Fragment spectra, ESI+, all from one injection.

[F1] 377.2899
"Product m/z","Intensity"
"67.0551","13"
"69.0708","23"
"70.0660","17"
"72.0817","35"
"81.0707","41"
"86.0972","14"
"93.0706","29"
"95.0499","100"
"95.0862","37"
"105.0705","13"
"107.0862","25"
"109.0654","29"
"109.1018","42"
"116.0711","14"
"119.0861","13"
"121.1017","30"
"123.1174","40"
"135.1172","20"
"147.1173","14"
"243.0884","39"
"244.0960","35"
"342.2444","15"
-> By mass alone: 147.1173 C11H15+, 135.1172 C10H15+, 123.1174 C9H15+, 121.1017 C9H13+, 119.0861 C9H11+, 116.0711 C5H10NO2+, 109.1018 C8H13+, 109.0654 C7H9O+, 107.0862 C8H11+, 105.0705 C8H9+, 95.0862 C7H11+, 95.0499 C6H7O+, 93.0706 C7H9+, 86.0972 C5H12N+, 81.0707 C6H9+, 72.0817 C4H10N+, 70.0660 C4H8N+, 69.0708 C5H9+, 67.0551 C5H7+. No confident formula. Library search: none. Elutes at 621 s.

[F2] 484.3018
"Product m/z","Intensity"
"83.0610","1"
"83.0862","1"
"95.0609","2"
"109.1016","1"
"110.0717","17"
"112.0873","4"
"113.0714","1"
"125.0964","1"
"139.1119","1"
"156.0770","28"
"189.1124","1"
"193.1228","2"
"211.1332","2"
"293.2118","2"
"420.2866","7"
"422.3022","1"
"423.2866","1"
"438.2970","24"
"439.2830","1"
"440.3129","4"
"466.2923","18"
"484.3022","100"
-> Losses from the precursor: H2O to 466.2923, CO2 to 440.3129, CH2O2 to 438.2970, CH2O2 + H2O to 420.2866. Candidate ion formulas, none certain: C24H42N3O7+ (100% of fragment height). Top candidate: [M+H]+ of C24H41N3O7. If C24H42N3O7+: assigned ions: 466.2923 C24H40N3O6+, 440.3129 C23H42N3O5+, 439.2830 C23H39N2O6+, 438.2970 C23H40N3O5+, 420.2866 C23H38N3O4+, 293.2118 C18H29O3+, 211.1332 C12H19O3+, 193.1228 C12H17O2+, 156.0770 C6H10N3O2+, 112.0873 C5H10N3+, 110.0717 C5H8N3+, 95.0609 C5H7N2+, 83.0610 C4H7N2+. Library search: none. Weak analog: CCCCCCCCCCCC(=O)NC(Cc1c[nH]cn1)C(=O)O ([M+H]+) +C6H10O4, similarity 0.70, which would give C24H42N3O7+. Elutes at 624 s.

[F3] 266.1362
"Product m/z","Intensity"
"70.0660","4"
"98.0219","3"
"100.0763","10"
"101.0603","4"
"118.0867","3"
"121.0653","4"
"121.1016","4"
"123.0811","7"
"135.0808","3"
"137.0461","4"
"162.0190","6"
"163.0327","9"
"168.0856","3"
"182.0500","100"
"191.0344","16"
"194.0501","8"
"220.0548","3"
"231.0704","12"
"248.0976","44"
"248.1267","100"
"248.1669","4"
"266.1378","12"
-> Best ion formula, uncertain: C12H21NNaO4+. Another ion of the same compound would help confirm this. Elutes at 624 s.

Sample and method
Sample origin: Mus musculus
MS platform: Q-Exactive
Study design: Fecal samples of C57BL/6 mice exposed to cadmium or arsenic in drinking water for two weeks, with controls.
Sample: method: nanoLC Q-Exactive positive DDA; medium: drinking water; strain: C57BL/6; material: feces; time: 2 weeks exposure
Project: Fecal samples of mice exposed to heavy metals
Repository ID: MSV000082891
